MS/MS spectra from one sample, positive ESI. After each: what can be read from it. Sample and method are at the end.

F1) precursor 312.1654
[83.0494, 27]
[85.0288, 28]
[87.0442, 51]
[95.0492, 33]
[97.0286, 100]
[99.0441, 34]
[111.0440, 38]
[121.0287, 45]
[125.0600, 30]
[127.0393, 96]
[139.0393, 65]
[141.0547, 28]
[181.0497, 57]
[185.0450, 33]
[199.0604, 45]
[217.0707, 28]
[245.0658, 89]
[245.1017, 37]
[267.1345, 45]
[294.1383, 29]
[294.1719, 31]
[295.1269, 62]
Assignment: Ion formula probably C12H26NO8+. Another ion of the same compound would help confirm this. Observed at 72 s.
Annotated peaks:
  83.0494 C5H7O+
  85.0288 C4H5O2+
  87.0442 C4H7O2+
  95.0492 C6H7O+
  97.0286 C5H5O2+
  99.0441 C5H7O2+
  111.0440 C6H7O2+
  121.0287 C7H5O2+
  125.0600 C7H9O2+
  127.0393 C6H7O3+
  139.0393 C7H7O3+
  141.0547 C7H9O3+
  181.0497 C9H9O4+
  199.0604 C9H11O5+
  217.0707 C9H13O6+ loss of C3H13NO2
  245.1017 C11H17O6+ loss of CH9NO2

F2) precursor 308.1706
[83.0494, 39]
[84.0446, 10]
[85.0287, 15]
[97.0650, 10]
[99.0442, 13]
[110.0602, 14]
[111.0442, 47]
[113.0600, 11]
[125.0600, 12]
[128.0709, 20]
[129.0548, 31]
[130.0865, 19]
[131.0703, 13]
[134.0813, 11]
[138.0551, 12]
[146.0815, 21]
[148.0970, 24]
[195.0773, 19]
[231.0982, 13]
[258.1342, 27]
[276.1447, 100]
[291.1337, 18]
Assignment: Neutral losses: CH4O to 276.1447. Tentative formulas, best first: C13H26NO7+, score 0.76. Assuming C13H26NO7+: fragment formulas: 276.1447 C12H22NO6+, 258.1342 C12H20NO5+, 131.0703 C6H11O3+, 129.0548 C6H9O3+, 125.0600 C7H9O2+, 113.0600 C6H9O2+, 111.0442 C6H7O2+, 99.0442 C5H7O2+, 97.0650 C6H9O+, 85.0287 C4H5O2+, 83.0494 C5H7O+. Observed at 77 s.

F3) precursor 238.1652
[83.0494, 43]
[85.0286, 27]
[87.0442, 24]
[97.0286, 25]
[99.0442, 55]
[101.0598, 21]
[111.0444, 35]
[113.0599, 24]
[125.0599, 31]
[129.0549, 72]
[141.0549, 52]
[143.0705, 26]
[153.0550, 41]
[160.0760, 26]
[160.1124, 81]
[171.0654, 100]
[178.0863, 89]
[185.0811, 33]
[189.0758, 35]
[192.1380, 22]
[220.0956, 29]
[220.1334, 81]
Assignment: Ion formula probably C10H24NO5+. Another ion of the same compound would help confirm this. Observed at 78 s.

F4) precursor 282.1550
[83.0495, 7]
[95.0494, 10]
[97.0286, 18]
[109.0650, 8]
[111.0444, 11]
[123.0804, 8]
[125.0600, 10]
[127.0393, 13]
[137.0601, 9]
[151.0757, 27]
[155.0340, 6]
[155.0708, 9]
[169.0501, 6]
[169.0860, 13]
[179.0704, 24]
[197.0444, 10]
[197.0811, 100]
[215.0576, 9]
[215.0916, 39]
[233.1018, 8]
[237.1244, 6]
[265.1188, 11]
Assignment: Ion formula probably C11H24NO7+. Observed at 80 s.
Annotated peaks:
  83.0495 C5H7O+
  95.0494 C6H7O+
  97.0286 C5H5O2+
  109.0650 C7H9O+
  111.0444 C6H7O2+
  123.0804 C8H11O+
  125.0600 C7H9O2+
  127.0393 C6H7O3+
  137.0601 C8H9O2+
  151.0757 C9H11O2+
  155.0340 C7H7O4+
  155.0708 C8H11O3+
  169.0501 C8H9O4+
  169.0860 C9H13O3+
  179.0704 C10H11O3+
  197.0811 C10H13O4+ loss of CH11NO3
  215.0916 C10H15O5+ loss of CH9NO2
  233.1018 C10H17O6+ loss of CH7NO

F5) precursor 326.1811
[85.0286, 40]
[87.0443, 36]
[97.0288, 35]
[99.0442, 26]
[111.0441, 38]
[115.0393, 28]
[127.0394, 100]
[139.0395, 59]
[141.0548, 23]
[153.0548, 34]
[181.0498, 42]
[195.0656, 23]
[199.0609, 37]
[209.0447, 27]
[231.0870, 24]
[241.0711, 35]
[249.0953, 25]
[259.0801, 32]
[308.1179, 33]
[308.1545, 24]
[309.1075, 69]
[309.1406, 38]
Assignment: Ion formula probably C13H28NO8+. This spectrum alone may not be enough to confirm it. Observed at 81 s.
Annotated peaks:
  85.0286 C4H5O2+
  87.0443 C4H7O2+
  97.0288 C5H5O2+
  99.0442 C5H7O2+
  111.0441 C6H7O2+
  115.0393 C5H7O3+
  127.0394 C6H7O3+
  139.0395 C7H7O3+
  141.0548 C7H9O3+
  153.0548 C8H9O3+
  195.0656 C10H11O4+
  231.0870 C10H15O6+ loss of C3H13NO2

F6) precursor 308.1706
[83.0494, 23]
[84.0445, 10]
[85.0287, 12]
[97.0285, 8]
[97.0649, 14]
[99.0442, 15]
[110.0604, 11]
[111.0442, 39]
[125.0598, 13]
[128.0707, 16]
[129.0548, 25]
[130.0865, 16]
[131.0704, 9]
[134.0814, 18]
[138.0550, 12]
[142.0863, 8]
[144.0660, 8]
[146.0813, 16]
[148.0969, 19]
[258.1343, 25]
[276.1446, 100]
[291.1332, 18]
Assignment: Neutral losses: CH4O to 276.1446. Tentative formulas, best first: C13H26NO7+, score 0.85. Assuming C13H26NO7+: fragment formulas: 276.1446 C12H22NO6+, 258.1343 C12H20NO5+, 131.0704 C6H11O3+, 129.0548 C6H9O3+, 125.0598 C7H9O2+, 111.0442 C6H7O2+, 99.0442 C5H7O2+, 97.0649 C6H9O+, 97.0285 C5H5O2+, 85.0287 C4H5O2+, 83.0494 C5H7O+. Observed at 83 s.

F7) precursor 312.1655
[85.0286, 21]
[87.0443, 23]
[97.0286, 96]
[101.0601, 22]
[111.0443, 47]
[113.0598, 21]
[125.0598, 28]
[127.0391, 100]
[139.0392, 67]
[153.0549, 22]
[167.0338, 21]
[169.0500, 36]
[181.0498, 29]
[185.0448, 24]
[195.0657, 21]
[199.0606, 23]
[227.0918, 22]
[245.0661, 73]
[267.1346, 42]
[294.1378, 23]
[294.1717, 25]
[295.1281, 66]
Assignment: Ion formula probably C12H26NO8+. Another ion of the same compound would help confirm this. Observed at 84 s.
Annotated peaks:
  85.0286 C4H5O2+
  87.0443 C4H7O2+
  97.0286 C5H5O2+
  101.0601 C5H9O2+
  111.0443 C6H7O2+
  113.0598 C6H9O2+
  125.0598 C7H9O2+
  127.0391 C6H7O3+
  139.0392 C7H7O3+
  153.0549 C8H9O3+
  167.0338 C8H7O4+
  169.0500 C8H9O4+
  181.0498 C9H9O4+
  195.0657 C10H11O4+
  199.0606 C9H11O5+
  227.0918 C11H15O5+ loss of CH11NO3

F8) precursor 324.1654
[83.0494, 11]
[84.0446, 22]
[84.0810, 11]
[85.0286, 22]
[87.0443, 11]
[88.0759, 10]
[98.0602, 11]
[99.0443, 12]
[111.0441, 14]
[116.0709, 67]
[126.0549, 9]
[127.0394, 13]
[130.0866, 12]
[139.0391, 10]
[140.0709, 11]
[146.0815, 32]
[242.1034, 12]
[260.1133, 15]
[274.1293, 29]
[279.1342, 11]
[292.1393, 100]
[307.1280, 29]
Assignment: Likely formula C13H25NO8 ([M+H]+, ion C13H26NO8+). This scan alone may not settle the call. Observed at 85 s.
Annotated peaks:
  83.0494 C5H7O+
  84.0446 C4H6NO+
  84.0810 C5H10N+
  85.0286 C4H5O2+
  87.0443 C4H7O2+
  88.0759 C4H10NO+
  98.0602 C5H8NO+
  99.0443 C5H7O2+
  111.0441 C6H7O2+
  116.0709 C5H10NO2+
  126.0549 C6H8NO2+
  127.0394 C6H7O3+
  130.0866 C6H12NO2+
  139.0391 C7H7O3+
  140.0709 C7H10NO2+
  146.0815 C6H12NO3+
  242.1034 C11H16NO5+ loss of C2H10O3
  260.1133 C11H18NO6+ loss of C2H8O2
  274.1293 C12H20NO6+ loss of CH6O2
  292.1393 C12H22NO7+ loss of CH4O

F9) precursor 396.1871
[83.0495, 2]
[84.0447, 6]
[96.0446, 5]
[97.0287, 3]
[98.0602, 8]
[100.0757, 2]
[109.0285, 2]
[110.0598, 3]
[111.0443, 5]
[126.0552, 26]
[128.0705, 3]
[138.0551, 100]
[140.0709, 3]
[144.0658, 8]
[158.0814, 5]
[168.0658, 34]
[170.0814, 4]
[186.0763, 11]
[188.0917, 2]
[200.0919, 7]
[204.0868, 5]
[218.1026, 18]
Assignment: [M+H]+ of C16H29NO10; a weak lead is COC1OC(C)C(OC2OC(CO)C(O)C(OC)C2NC(C)=O)C(O)C1O or something close to it. Likely class: Organooxygen compounds. Observed at 85 s.
Annotated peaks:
  84.0447 C4H6NO+
  96.0446 C5H6NO+
  98.0602 C5H8NO+
  111.0443 C6H7O2+
  126.0552 C6H8NO2+
  138.0551 C7H8NO2+
  144.0658 C6H10NO3+
  158.0814 C7H12NO3+
  168.0658 C8H10NO3+
  170.0814 C8H12NO3+
  186.0763 C8H12NO4+
  200.0919 C9H14NO4+
  204.0868 C8H14NO5+
  218.1026 C9H16NO5+

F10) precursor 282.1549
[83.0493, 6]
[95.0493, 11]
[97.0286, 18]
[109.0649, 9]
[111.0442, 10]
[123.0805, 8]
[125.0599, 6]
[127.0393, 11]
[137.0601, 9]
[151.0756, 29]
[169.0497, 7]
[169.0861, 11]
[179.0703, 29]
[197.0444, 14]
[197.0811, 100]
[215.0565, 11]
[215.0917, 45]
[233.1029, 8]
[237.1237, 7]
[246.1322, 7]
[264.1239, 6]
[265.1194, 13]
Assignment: Ion formula probably C11H24NO7+. Observed at 86 s.
Annotated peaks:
  83.0493 C5H7O+
  95.0493 C6H7O+
  97.0286 C5H5O2+
  109.0649 C7H9O+
  111.0442 C6H7O2+
  123.0805 C8H11O+
  125.0599 C7H9O2+
  127.0393 C6H7O3+
  137.0601 C8H9O2+
  151.0756 C9H11O2+
  169.0497 C8H9O4+
  169.0861 C9H13O3+
  179.0703 C10H11O3+
  197.0811 C10H13O4+ loss of CH11NO3
  215.0917 C10H15O5+ loss of CH9NO2
  233.1029 C10H17O6+ loss of CH7NO

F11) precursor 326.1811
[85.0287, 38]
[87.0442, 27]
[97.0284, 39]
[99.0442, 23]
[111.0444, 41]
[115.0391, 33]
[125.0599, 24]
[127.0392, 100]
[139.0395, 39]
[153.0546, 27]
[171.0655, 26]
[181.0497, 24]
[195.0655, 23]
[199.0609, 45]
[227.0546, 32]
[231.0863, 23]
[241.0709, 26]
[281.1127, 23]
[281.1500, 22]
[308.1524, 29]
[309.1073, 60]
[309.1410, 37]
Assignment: Ion formula probably C13H28NO8+. This spectrum alone may not be enough to confirm it. Observed at 87 s.
Annotated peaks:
  85.0287 C4H5O2+
  87.0442 C4H7O2+
  97.0284 C5H5O2+
  99.0442 C5H7O2+
  111.0444 C6H7O2+
  115.0391 C5H7O3+
  125.0599 C7H9O2+
  127.0392 C6H7O3+
  139.0395 C7H7O3+
  153.0546 C8H9O3+
  171.0655 C8H11O4+
  195.0655 C10H11O4+
  231.0863 C10H15O6+ loss of C3H13NO2

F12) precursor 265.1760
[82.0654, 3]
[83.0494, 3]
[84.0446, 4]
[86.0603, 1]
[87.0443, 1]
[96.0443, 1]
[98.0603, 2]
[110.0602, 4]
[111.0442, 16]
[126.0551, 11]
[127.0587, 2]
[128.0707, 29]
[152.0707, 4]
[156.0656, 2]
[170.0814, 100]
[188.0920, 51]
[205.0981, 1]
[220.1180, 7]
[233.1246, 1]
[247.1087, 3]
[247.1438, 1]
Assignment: Likely formula C11H21NO5 ([M+NH4]+, ion C11H25N2O5+). Observed at 89 s.
Annotated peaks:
  110.0602 C6H8NO+
  111.0442 C6H7O2+
  126.0551 C6H8NO2+
  128.0707 C6H10NO2+
  152.0707 C8H10NO2+
  170.0814 C8H12NO3+ loss of C3H13NO2
  188.0920 C8H14NO4+ loss of C3H11NO
  220.1180 C9H18NO5+ loss of C2H7N

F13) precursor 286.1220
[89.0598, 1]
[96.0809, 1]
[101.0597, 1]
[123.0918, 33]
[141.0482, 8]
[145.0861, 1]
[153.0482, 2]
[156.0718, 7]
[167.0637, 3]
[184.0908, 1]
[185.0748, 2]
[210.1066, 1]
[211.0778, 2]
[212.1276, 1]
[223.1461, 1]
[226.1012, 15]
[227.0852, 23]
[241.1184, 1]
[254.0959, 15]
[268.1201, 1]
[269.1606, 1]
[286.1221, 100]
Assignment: Neutral losses: CH4O to 254.0959, C2H4O2 to 226.1012. Tentative formulas, best first: C12H20N3O3S+, score 0.77. Top candidate: [M+H]+ of C12H19N3O3S. Assuming C12H20N3O3S+: fragment formulas: 254.0959 C11H16N3O2S+, 227.0852 C10H15N2O2S+, 226.1012 C10H16N3OS+, 185.0748 C8H13N2OS+, 167.0637 C8H11N2S+, 153.0482 C7H9N2S+, 141.0482 C6H9N2S+, 123.0918 C7H11N2+, 101.0597 C5H9O2+. Observed at 96 s.

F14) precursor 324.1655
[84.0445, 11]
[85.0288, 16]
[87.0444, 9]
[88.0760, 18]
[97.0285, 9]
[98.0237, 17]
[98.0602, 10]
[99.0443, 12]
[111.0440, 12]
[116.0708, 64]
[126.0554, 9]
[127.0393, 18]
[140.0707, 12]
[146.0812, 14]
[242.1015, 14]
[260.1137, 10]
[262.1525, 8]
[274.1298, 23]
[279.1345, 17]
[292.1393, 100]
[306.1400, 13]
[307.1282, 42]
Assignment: Ion formula probably C13H26NO8+. This spectrum alone may not be enough to confirm it. Observed at 97 s.
Annotated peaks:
  84.0445 C4H6NO+
  85.0288 C4H5O2+
  87.0444 C4H7O2+
  88.0760 C4H10NO+
  97.0285 C5H5O2+
  98.0237 C4H4NO2+
  98.0602 C5H8NO+
  99.0443 C5H7O2+
  111.0440 C6H7O2+
  116.0708 C5H10NO2+
  126.0554 C6H8NO2+
  127.0393 C6H7O3+
  140.0707 C7H10NO2+
  146.0812 C6H12NO3+
  260.1137 C11H18NO6+ loss of C2H8O2
  292.1393 C12H22NO7+ loss of CH4O

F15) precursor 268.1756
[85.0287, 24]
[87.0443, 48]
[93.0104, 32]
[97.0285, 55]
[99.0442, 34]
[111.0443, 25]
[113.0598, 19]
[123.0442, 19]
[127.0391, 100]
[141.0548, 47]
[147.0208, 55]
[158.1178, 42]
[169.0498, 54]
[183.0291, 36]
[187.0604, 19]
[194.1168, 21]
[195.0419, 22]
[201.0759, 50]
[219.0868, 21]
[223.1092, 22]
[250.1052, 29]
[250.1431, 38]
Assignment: Ion formula probably C11H26NO6+. This spectrum alone may not be enough to confirm it. Observed at 97 s.

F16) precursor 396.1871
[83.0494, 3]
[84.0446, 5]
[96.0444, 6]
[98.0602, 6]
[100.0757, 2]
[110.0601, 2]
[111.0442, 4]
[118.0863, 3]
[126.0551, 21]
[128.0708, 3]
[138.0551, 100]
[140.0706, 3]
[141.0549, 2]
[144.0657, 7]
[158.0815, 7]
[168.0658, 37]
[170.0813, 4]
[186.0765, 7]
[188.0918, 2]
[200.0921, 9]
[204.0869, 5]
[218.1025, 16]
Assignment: [M+H]+ of C16H29NO10; a weak lead is COC1OC(C)C(OC2OC(CO)C(O)C(OC)C2NC(C)=O)C(O)C1O or something close to it. Likely class: Organooxygen compounds. Observed at 98 s.
Annotated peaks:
  84.0446 C4H6NO+
  96.0444 C5H6NO+
  98.0602 C5H8NO+
  111.0442 C6H7O2+
  126.0551 C6H8NO2+
  138.0551 C7H8NO2+
  144.0657 C6H10NO3+
  158.0815 C7H12NO3+
  168.0658 C8H10NO3+
  186.0765 C8H12NO4+
  200.0921 C9H14NO4+
  204.0869 C8H14NO5+
  218.1025 C9H16NO5+

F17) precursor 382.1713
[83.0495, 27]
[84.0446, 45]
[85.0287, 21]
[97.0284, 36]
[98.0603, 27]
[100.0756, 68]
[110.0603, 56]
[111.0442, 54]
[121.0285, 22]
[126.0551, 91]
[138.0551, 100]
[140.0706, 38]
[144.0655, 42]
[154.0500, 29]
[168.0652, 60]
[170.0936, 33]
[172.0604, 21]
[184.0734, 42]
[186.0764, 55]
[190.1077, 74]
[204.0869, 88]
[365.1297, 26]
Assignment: By mass alone: 172.0604 C7H10NO4+, 168.0652 C8H10NO3+, 154.0500 C7H8NO3+, 144.0655 C6H10NO3+, 140.0706 C7H10NO2+, 138.0551 C7H8NO2+, 126.0551 C6H8NO2+, 111.0442 C6H7O2+, 110.0603 C6H8NO+, 100.0756 C5H10NO+, 98.0603 C5H8NO+, 97.0284 C5H5O2+, 85.0287 C4H5O2+, 84.0446 C4H6NO+, 83.0495 C5H7O+. Possible markers: 84.0446 (glutamate or glutamine fragment). Observed at 98 s.

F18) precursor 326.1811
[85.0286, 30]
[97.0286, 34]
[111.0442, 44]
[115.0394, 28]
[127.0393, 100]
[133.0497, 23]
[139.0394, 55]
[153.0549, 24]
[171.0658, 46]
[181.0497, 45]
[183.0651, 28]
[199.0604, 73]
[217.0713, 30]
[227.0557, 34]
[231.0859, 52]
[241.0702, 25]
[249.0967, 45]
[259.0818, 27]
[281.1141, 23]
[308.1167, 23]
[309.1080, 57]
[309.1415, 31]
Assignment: Ion formula probably C13H28NO8+. This spectrum alone may not be enough to confirm it. Observed at 99 s.
Annotated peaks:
  85.0286 C4H5O2+
  97.0286 C5H5O2+
  111.0442 C6H7O2+
  115.0394 C5H7O3+
  127.0393 C6H7O3+
  133.0497 C5H9O4+
  139.0394 C7H7O3+
  153.0549 C8H9O3+
  171.0658 C8H11O4+
  231.0859 C10H15O6+ loss of C3H13NO2
  249.0967 C10H17O7+ loss of C3H11NO

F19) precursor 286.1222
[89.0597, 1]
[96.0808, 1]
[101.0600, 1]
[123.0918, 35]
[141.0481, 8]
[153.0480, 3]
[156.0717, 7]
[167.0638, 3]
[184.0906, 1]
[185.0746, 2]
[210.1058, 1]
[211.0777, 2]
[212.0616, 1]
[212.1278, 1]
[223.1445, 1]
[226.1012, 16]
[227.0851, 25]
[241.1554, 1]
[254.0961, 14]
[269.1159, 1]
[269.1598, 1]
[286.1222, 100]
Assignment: Neutral losses: CH4O to 254.0961, C2H4O2 to 226.1012. Tentative formulas, best first: C12H20N3O3S+, score 0.73. Top candidate: [M+H]+ of C12H19N3O3S. Assuming C12H20N3O3S+: fragments: 254.0961 C11H16N3O2S+, 227.0851 C10H15N2O2S+, 226.1012 C10H16N3OS+, 185.0746 C8H13N2OS+, 167.0638 C8H11N2S+, 153.0480 C7H9N2S+, 141.0481 C6H9N2S+, 123.0918 C7H11N2+. Observed at 103 s.

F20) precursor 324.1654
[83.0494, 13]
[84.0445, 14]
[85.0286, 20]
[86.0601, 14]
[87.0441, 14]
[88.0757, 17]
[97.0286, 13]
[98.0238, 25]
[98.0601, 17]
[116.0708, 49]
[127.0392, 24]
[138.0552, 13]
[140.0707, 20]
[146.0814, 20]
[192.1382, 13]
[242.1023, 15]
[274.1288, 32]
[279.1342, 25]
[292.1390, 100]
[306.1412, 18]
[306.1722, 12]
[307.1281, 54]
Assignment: Ion formula probably C13H26NO8+. This spectrum alone may not be enough to confirm it. Observed at 103 s.
Annotated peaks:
  83.0494 C5H7O+
  84.0445 C4H6NO+
  85.0286 C4H5O2+
  86.0601 C4H8NO+
  87.0441 C4H7O2+
  88.0757 C4H10NO+
  97.0286 C5H5O2+
  98.0238 C4H4NO2+
  98.0601 C5H8NO+
  116.0708 C5H10NO2+
  127.0392 C6H7O3+
  138.0552 C7H8NO2+
  140.0707 C7H10NO2+
  146.0814 C6H12NO3+
  192.1382 C12H18NO+
  242.1023 C11H16NO5+ loss of C2H10O3
  274.1288 C12H20NO6+ loss of CH6O2
  292.1390 C12H22NO7+ loss of CH4O

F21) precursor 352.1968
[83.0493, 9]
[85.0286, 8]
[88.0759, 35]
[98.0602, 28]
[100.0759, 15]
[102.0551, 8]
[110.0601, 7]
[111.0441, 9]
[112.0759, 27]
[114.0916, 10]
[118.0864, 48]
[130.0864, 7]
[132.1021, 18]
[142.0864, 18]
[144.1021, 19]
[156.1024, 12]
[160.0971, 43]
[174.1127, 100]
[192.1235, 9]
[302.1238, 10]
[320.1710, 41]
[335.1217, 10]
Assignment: Neutral losses: CH4O to 320.1710. Tentative formulas, best first: C15H30NO8+, score 0.87. Assuming C15H30NO8+: peaks explained: 320.1710 C14H26NO7+, 192.1235 C8H18NO4+, 174.1127 C8H16NO3+, 160.0971 C7H14NO3+, 156.1024 C8H14NO2+, 111.0441 C6H7O2+, 85.0286 C4H5O2+, 83.0493 C5H7O+. Observed at 104 s.

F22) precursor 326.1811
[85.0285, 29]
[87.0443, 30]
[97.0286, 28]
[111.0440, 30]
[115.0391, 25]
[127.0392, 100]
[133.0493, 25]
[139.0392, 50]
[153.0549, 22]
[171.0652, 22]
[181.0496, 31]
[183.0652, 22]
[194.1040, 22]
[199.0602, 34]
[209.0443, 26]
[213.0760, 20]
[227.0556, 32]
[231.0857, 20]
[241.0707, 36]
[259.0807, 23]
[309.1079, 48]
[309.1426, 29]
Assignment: Ion formula probably C13H28NO8+. This spectrum alone may not be enough to confirm it. Observed at 105 s.
Annotated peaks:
  85.0285 C4H5O2+
  87.0443 C4H7O2+
  97.0286 C5H5O2+
  111.0440 C6H7O2+
  115.0391 C5H7O3+
  127.0392 C6H7O3+
  133.0493 C5H9O4+
  139.0392 C7H7O3+
  153.0549 C8H9O3+
  171.0652 C8H11O4+
  213.0760 C10H13O5+
  231.0857 C10H15O6+ loss of C3H13NO2

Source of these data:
Source given for the study: Ocean Environmental Samples
MS platform: Q Exactive
Method: Q Exactive
Data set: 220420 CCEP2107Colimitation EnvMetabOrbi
Keywords: Ocean
Repository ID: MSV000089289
